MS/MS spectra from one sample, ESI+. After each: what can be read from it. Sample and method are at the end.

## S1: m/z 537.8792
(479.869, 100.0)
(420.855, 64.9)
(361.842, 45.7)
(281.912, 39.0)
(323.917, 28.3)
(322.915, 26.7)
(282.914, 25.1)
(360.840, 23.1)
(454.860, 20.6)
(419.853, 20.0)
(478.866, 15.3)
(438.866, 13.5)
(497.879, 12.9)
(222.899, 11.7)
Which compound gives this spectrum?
Likely inorganic or metal-containing ion. Confidence 0.80. RT = 1050 s

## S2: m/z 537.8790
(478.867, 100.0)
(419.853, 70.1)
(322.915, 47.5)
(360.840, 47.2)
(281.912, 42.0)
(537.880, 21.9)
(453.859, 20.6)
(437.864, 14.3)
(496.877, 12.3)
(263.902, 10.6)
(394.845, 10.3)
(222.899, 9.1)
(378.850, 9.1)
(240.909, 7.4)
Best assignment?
Likely inorganic or metal-containing ion. Confidence 0.80. RT = 1005 s

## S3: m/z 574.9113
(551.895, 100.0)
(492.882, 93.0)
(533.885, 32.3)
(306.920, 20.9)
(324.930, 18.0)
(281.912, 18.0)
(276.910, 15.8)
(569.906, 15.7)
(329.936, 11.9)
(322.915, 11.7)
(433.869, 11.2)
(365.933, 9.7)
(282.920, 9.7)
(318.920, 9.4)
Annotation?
Likely inorganic or metal-containing ion. Confidence 0.80. RT = 1048 s

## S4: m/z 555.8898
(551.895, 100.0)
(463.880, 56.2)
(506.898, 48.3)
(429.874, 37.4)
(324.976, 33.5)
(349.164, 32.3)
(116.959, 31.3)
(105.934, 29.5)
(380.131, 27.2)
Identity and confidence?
Likely inorganic or metal-containing ion. Confidence 0.65. RT = 1023 s

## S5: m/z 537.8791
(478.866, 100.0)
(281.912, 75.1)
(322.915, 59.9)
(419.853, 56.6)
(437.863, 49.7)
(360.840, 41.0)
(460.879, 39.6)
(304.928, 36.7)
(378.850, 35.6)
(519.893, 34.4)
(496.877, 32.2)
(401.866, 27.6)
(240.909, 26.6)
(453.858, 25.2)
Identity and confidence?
Likely inorganic or metal-containing ion. Confidence 0.80. RT = 969 s

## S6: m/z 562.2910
(229.155, 100.0) "C11H21N2O3+"
(360.196, 13.6)
(104.053, 13.0) "C4H10NS+"
(185.092, 8.9) "C8H13N2O3+"
(316.133, 6.4) "C13H22N3O4S+"
(130.086, 5.1) "C6H12NO2+"
(562.292, 4.2) "C24H44N5O8S+ (precursor)"
(203.103, 4.0) "C8H15N2O4+"
(538.882, 3.0)
Annotation?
Ion C24H44N5O8S+, likely [M+H]+ of C24H43N5O8S; structure open. A better scan would help confirm this. Confidence 0.85. RT = 1049 s

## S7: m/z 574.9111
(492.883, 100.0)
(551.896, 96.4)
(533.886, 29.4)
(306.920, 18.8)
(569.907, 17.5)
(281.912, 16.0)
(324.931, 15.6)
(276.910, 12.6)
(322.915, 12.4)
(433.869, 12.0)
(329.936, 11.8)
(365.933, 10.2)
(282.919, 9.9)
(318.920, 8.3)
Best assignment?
Likely inorganic or metal-containing ion. Confidence 0.80. RT = 998 s

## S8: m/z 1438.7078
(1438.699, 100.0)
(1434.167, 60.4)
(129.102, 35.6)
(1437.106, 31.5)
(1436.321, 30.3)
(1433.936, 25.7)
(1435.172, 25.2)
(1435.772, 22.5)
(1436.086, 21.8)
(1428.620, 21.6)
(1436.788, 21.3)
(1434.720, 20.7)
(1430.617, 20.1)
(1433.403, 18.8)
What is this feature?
Low-mass fragments fit 129.102 C6H13N2O+. Formula: undetermined. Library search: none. RT = 1056 s

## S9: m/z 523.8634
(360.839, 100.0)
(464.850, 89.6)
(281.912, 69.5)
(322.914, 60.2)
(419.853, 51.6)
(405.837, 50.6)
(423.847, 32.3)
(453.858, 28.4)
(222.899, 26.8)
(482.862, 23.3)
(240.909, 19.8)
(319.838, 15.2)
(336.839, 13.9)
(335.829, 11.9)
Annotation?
Likely inorganic or metal-containing ion. Confidence 0.80. RT = 1015 s

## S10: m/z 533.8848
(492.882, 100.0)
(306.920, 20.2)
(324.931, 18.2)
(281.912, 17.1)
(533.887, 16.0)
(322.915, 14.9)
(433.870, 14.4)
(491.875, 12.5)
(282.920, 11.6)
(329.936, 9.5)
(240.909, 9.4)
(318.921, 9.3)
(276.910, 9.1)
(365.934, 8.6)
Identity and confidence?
Likely inorganic or metal-containing ion. Confidence 0.80. RT = 972 s

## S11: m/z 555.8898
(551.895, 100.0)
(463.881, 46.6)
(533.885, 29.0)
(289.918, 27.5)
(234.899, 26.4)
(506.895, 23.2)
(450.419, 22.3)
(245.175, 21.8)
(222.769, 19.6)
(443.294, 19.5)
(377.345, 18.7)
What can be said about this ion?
Likely inorganic or metal-containing ion. Confidence 0.65. RT = 977 s

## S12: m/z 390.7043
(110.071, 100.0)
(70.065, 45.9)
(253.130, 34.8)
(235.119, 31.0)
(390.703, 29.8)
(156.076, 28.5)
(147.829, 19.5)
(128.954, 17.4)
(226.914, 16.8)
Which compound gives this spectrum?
Low-mass fragments fit 156.076 C6H10N3O2+, 110.071 C5H8N3+, 70.065 C4H8N+. Possible markers: 110.071 (histidine immonium), 70.065 (proline immonium). Formula: undetermined. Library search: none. RT = 1069 s

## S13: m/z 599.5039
(599.503, 100.0) "C39H67O4+ (precursor)"
(81.070, 15.9) "C6H9+"
(95.086, 11.6) "C7H11+"
(79.054, 9.5) "C6H7+"
(93.070, 7.5) "C7H9+"
(149.132, 7.3) "C11H17+"
(159.942, 6.4)
(570.598, 6.2)
(147.895, 5.9)
(276.289, 5.8)
(109.101, 5.8) "C8H13+"
(105.070, 5.6) "C8H9+"
(342.315, 5.1)
(285.921, 5.1)
Which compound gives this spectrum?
Best ion formula, uncertain: C39H67O4+. Confidence 0.51. RT = 1033 s

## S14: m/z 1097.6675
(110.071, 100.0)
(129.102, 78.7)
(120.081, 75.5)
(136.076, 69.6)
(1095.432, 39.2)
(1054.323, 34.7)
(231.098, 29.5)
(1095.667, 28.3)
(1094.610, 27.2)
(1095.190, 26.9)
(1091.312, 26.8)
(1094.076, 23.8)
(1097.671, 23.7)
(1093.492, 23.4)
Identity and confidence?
Low-mass fragments fit 136.076 C8H10NO+, 129.102 C6H13N2O+, 120.081 C8H10N+, 110.071 C5H8N3+. Possible markers: 136.076 (tyrosine immonium), 120.081 (phenylalanine immonium), 110.071 (histidine immonium). Formula: undetermined. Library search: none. RT = 1057 s

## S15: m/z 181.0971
(181.097, 100.0) "C9H13N2O2+ (precursor)"
(70.065, 41.4) "C4H8N+"
(125.071, 30.9) "C6H9N2O+"
(98.975, 29.7)
(116.986, 29.6)
(96.044, 29.6) "C5H6NO+"
(134.996, 24.4)
(56.965, 19.3)
(153.102, 18.5) "C8H13N2O+"
(135.055, 16.7) "C7H7N2O+"
(124.039, 16.3) "C6H6NO2+"
(84.044, 7.1) "C4H6NO+"
(163.086, 6.9) "C9H11N2O+"
(135.092, 6.9) "C8H11N2+"
Identity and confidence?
Composition C9H13N2O2+; not identified further. A better scan would help confirm this. Confidence 0.95. RT = 1137 s

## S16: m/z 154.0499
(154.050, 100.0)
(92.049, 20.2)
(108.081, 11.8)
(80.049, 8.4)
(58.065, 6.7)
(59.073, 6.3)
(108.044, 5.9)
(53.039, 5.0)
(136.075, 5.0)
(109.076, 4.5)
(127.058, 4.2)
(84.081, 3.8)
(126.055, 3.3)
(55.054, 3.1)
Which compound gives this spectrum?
Ion C7H8NO3+, likely [M+H]+ of C7H7NO3; structure open. RT = 1121 s

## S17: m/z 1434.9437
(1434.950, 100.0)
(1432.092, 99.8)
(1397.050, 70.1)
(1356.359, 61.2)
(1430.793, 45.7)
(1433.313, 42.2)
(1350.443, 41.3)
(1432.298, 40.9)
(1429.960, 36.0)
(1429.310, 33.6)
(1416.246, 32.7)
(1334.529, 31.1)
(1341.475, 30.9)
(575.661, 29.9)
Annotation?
Formula: undetermined. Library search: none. RT = 1060 s

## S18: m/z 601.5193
(601.520, 100.0) "C39H69O4+ (precursor)"
(81.070, 8.4) "C6H9+"
(95.086, 7.6) "C7H11+"
(121.101, 4.3) "C9H13+"
(137.133, 3.6) "C10H17+"
(222.918, 3.4)
(109.101, 3.4) "C8H13+"
(79.054, 3.3) "C6H7+"
(95.048, 3.3)
(149.132, 3.2) "C11H17+"
(365.029, 3.2)
(112.095, 3.0)
(196.041, 2.7)
Which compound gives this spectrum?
Best ion formula, uncertain: C39H69O4+. Confidence 0.51. RT = 982 s

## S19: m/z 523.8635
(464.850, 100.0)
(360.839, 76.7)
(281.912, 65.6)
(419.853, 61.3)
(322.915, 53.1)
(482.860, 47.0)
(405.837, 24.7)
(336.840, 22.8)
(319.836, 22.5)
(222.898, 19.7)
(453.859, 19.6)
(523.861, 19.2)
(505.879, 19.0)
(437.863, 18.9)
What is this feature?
Likely inorganic or metal-containing ion. Confidence 0.80. RT = 969 s

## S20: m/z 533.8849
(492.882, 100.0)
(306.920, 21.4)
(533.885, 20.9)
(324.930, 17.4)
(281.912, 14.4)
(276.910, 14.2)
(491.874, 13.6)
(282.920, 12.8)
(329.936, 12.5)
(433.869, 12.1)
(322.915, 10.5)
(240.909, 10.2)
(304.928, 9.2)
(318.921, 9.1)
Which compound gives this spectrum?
Likely inorganic or metal-containing ion. Confidence 0.80. RT = 1023 s

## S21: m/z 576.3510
(576.351, 100.0) "C28H46N7O6+ (precursor)"
(251.150, 61.6) "C12H19N4O2+"
(552.898, 50.1)
(326.208, 49.2)
(211.144, 44.6) "C11H19N2O2+"
(110.071, 43.9) "C5H8N3+"
(493.884, 37.1)
(534.887, 33.8)
(223.155, 31.2) "C11H19N4O+"
(183.149, 27.7) "C10H19N2O+"
(461.288, 19.3)
(178.134, 17.9) "C10H16N3+"
(306.920, 16.5)
(492.880, 11.7)
Which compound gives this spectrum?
Best ion formula, uncertain: C28H46N7O6+. Confidence 0.58. RT = 1052 s.
Possible structures for C28H45N7O6 [M+H]+ (probability): CC(C)CC(N)C(=O)NC(Cc1cnc[nH]1)C(=O)N1CCCC1C(=O)NC(CC(C)C)C(=O)N1CCCC1C(=O)O (in silico) 0.08; CC(C)CC(NC(=O)C1CCCN1C(=O)C(CC(C)C)NC(=O)C(N)Cc1cnc[nH]1)C(=O)N1CCCC1C(=O)O 0.06; none of these 0.86

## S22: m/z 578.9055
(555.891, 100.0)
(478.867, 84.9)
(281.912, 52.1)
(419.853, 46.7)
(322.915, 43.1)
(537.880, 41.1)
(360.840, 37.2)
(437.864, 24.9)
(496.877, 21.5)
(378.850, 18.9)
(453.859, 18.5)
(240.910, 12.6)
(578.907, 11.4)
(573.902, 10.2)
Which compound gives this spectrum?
Likely inorganic or metal-containing ion. Confidence 0.80. RT = 1003 s

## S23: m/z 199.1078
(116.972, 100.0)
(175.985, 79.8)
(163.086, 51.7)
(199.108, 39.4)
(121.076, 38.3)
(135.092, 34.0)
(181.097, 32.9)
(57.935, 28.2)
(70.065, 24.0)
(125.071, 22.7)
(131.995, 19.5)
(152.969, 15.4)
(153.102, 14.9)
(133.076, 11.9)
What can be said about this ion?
Best ion formula, uncertain: C9H15N2O3+. RT = 1081 s

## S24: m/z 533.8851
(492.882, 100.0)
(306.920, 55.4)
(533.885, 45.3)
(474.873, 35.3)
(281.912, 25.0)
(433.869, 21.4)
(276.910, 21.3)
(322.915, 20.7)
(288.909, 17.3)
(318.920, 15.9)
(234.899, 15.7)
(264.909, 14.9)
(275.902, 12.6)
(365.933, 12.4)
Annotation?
Likely inorganic or metal-containing ion. Confidence 0.80. RT = 1049 s

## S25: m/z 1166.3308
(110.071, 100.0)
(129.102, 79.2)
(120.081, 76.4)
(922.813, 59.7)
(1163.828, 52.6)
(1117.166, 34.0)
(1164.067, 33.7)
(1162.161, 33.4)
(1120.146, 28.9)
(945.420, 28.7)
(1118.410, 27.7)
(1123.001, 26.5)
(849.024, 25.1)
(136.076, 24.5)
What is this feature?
Low-mass fragments fit 136.076 C8H10NO+, 129.102 C6H13N2O+, 120.081 C8H10N+, 110.071 C5H8N3+. Possible markers: 136.076 (tyrosine immonium), 120.081 (phenylalanine immonium), 110.071 (histidine immonium). Formula: undetermined. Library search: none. RT = 1060 s

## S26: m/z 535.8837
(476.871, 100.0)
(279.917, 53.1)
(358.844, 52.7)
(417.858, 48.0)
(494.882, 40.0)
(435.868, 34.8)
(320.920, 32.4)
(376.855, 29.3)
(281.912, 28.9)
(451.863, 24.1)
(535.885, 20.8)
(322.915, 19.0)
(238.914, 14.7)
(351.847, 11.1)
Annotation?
Likely inorganic or metal-containing ion. Confidence 0.80. RT = 996 s

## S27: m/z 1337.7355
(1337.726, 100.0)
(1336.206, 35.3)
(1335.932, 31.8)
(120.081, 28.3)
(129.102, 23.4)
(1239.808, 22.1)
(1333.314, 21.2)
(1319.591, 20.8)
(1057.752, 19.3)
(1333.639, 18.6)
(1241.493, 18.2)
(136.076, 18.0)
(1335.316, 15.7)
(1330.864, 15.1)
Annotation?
Low-mass fragments fit 136.076 C8H10NO+, 129.102 C6H13N2O+, 120.081 C8H10N+. Possible markers: 136.076 (tyrosine immonium), 120.081 (phenylalanine immonium). Formula: undetermined. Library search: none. RT = 1058 s

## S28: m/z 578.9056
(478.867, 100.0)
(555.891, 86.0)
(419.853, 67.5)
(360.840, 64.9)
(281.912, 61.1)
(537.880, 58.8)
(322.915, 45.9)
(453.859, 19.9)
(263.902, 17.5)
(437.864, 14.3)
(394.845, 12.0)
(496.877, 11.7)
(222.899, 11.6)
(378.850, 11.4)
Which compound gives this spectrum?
Likely inorganic or metal-containing ion. Confidence 0.80. RT = 973 s

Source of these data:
Instrument: Orbitrap Fusion Lumos
Preparation in this study: Culture extracted with methanol-water (4:1); reverse-phase C18 LC-MS, positive electrospray, Orbitrap Fusion Lumos.
This injection: method: C18 reverse phase, positive ESI, Orbitrap Fusion Lumos; run type: medium control; material: culture; extract: methanol-water (4:1); treatment: cholic acid and deoxycholic acid without GR-7
Study: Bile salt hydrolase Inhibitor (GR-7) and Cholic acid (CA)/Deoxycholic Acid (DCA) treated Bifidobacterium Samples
Keywords: Bifidobacterium, Bile Acids, GR-7
